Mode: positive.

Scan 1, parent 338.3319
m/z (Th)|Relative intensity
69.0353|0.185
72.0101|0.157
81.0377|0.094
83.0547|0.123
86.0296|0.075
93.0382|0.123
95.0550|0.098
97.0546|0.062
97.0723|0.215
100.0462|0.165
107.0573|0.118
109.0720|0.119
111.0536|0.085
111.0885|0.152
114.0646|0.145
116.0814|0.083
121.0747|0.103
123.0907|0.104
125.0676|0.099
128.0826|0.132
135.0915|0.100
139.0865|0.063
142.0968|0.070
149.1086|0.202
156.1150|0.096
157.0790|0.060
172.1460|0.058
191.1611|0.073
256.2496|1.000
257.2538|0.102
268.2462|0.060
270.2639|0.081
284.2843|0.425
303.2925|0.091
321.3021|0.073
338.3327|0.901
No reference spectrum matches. Formula: undetermined. Low-mass fragments fit 135.0915 C8H11N2+, 116.0814 C4H10N3O+. Retention time: 6.0 min.

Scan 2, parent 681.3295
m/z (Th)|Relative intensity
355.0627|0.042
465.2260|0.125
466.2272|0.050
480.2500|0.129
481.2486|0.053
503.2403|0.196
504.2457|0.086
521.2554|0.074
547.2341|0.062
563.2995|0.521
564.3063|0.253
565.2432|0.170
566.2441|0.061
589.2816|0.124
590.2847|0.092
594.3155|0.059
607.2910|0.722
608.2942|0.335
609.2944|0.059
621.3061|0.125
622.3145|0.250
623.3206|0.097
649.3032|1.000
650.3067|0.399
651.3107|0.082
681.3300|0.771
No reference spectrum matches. Formula: undetermined. Neutral losses: CH4O to 649.3032, C2H4O2 to 621.3061. Retention time: 6.2 min.

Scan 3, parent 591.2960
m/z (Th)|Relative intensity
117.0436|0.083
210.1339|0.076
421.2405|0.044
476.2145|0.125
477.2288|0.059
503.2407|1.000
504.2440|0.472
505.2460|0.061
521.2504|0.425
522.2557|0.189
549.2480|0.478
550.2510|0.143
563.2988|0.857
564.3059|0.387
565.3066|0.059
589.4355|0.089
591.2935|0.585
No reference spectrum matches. Formula: undetermined. Neutral losses: CO to 563.2988, C3H6 to 549.2480. Retention time: 6.2 min.

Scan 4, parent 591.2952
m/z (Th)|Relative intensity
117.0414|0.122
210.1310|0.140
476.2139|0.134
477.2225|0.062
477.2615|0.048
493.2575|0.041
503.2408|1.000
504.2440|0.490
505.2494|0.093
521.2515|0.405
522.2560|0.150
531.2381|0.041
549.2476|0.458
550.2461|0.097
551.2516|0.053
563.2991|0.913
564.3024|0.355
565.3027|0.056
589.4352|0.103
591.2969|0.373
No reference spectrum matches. Formula: undetermined. Neutral losses: CO to 563.2991, C3H6 to 549.2476. Retention time: 6.3 min.

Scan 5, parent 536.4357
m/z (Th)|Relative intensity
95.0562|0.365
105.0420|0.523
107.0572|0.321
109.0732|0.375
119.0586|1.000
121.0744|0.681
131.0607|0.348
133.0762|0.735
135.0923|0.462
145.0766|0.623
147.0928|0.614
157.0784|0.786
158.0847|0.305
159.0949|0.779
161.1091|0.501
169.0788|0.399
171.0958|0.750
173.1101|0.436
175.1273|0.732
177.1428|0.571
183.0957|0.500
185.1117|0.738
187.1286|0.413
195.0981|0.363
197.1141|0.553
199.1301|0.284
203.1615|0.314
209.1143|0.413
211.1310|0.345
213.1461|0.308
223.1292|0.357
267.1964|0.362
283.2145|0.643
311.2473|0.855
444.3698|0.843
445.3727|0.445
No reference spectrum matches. Formula: undetermined. Neutral losses: C3H9NO2 to 445.3727. Low-mass fragments fit 145.0766 C9H9N2+, 135.0923 C8H11N2+, 133.0762 C8H9N2+. Retention time: 6.4 min.

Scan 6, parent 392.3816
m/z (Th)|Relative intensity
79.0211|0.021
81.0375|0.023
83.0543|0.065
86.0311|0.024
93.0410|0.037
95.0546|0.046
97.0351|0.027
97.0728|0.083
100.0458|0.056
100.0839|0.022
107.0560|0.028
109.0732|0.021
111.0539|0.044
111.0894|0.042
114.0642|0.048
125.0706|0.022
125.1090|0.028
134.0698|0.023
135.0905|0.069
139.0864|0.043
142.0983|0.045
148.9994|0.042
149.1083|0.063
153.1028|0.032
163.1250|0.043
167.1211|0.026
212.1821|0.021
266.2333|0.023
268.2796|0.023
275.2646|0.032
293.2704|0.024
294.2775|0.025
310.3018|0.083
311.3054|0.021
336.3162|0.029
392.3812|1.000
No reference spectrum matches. Formula: undetermined. Low-mass fragments fit 153.1028 C8H13N2O+, 139.0864 C7H11N2O+, 125.0706 C6H9N2O+. Retention time: 6.4 min.

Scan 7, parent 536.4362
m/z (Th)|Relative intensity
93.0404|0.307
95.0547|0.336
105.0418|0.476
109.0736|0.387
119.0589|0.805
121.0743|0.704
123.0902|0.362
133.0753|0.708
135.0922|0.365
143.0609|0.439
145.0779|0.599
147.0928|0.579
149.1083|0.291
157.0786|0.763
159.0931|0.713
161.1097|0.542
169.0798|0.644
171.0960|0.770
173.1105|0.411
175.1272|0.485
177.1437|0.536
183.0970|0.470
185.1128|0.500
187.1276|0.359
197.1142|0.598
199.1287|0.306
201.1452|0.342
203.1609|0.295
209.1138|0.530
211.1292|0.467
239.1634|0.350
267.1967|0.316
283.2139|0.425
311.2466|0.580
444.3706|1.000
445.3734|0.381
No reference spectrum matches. Formula: undetermined. Low-mass fragments fit 143.0609 C9H7N2+, 135.0922 C8H11N2+. Retention time: 6.4 min.

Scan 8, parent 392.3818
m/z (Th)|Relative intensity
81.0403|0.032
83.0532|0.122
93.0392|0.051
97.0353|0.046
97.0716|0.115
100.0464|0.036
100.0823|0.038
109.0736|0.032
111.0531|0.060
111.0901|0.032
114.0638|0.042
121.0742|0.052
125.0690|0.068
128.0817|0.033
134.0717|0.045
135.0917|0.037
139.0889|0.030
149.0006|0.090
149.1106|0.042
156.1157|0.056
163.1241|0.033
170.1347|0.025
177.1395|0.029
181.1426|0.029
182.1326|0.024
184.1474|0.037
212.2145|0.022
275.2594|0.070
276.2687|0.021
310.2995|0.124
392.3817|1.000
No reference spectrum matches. Formula: undetermined. Low-mass fragments fit 135.0917 C8H11N2+, 128.0817 C5H10N3O+. Retention time: 6.4 min.

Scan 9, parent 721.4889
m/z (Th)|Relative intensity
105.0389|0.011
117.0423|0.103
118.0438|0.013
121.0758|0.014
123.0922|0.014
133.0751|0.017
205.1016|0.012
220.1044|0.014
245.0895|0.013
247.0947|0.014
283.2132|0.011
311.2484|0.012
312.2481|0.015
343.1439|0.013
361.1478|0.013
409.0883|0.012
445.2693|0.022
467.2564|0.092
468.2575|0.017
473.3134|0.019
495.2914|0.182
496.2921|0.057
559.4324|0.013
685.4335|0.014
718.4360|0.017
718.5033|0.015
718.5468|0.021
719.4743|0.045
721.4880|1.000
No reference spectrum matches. Formula: undetermined. Low-mass fragments fit 123.0922 C7H11N2+, 121.0758 C7H9N2+. Retention time: 6.4 min.

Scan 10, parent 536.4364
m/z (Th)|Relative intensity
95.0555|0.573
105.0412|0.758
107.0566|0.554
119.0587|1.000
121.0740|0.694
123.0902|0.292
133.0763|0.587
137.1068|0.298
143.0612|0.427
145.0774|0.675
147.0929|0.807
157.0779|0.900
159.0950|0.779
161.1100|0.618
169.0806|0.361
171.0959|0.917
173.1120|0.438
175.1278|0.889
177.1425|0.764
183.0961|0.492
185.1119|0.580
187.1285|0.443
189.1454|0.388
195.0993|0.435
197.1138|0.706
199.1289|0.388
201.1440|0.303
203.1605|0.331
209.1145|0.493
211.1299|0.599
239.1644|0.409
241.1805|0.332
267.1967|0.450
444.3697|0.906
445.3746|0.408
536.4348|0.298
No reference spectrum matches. Formula: undetermined. Low-mass fragments fit 137.1068 C8H13N2+, 133.0763 C8H9N2+. Retention time: 6.4 min.

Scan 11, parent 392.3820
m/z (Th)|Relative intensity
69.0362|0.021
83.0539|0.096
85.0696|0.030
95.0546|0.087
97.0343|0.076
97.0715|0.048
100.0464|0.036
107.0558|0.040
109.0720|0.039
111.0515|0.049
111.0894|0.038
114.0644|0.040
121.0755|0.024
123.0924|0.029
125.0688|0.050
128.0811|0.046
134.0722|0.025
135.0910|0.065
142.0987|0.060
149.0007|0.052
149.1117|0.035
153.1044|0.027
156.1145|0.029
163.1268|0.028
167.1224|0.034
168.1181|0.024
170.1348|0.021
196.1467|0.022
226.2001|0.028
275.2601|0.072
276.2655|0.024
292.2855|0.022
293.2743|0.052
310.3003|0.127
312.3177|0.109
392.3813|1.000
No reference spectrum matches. Formula: undetermined. Low-mass fragments fit 135.0910 C8H11N2+, 121.0755 C7H9N2+. Retention time: 6.4 min.

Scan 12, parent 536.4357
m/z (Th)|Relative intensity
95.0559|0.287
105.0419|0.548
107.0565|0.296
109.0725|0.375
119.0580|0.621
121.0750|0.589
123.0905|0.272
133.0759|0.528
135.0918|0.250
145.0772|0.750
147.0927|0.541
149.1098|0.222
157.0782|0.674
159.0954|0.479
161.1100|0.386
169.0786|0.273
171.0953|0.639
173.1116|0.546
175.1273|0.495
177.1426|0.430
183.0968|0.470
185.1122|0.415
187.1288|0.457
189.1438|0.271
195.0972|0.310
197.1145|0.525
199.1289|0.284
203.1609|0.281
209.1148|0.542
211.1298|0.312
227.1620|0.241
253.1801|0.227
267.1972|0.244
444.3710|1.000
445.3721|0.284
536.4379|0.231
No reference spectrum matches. Formula: undetermined. Low-mass fragments fit 135.0918 C8H11N2+, 133.0759 C8H9N2+. Retention time: 6.5 min.

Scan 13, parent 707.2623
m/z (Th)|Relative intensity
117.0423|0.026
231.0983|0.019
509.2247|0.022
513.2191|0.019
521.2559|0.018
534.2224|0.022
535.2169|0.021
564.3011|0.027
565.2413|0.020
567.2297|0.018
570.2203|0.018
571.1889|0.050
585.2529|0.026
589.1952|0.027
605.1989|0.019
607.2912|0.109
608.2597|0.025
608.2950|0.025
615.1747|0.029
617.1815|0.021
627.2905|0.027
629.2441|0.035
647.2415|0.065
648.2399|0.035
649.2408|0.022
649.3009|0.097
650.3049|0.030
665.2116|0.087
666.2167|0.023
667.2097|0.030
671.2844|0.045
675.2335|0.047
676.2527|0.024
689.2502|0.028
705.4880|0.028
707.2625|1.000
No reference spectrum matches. Formula: undetermined. Neutral losses: H2O to 689.2502, CH4O to 675.2335, HCl to 671.2844, C2H4O2 to 647.2415. Retention time: 6.6 min.

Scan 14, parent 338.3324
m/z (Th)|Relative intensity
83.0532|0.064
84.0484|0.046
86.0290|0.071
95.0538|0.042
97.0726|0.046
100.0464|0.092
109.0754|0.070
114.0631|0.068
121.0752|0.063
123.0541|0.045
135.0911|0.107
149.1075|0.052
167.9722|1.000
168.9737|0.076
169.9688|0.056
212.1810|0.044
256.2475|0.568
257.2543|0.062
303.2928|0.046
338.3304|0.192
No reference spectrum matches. Formula: undetermined. Low-mass fragments fit 135.0911 C8H11N2+. Retention time: 6.6 min.

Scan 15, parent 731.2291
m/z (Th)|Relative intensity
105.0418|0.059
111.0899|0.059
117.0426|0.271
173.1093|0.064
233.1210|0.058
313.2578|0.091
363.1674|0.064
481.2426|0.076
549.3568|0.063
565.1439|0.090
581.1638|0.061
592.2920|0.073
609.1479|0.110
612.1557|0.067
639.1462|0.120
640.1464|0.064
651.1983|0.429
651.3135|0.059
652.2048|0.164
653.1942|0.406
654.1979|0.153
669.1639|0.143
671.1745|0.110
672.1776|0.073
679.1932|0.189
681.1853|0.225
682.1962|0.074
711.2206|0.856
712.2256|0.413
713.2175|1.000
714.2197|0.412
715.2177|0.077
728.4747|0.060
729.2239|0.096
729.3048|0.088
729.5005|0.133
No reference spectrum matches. Formula: undetermined. Neutral losses: H2O to 713.2175, HF to 711.2206. Retention time: 6.7 min.

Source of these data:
Source: Moorena bouillonii
MS platform: impact HD
Study design: Crude extracts of field-collected -cultured Moorena bouillonii and related Lyngbya cyanobacteria from many tropical sites were profiled by LC-MS/MS for molecular networking. Samples include QC and analysis blanks; sites include shrimp-associated and non-associated collections.
Material: cyanobacterial biomass
Setting: Guam
Extract: dichloromethane-methanol (2:1)
Shrimp association: shrimp
Latitude and longitude as deposited: 13.60 N, 144.84 E
Title: Moorena bouillonii extracts
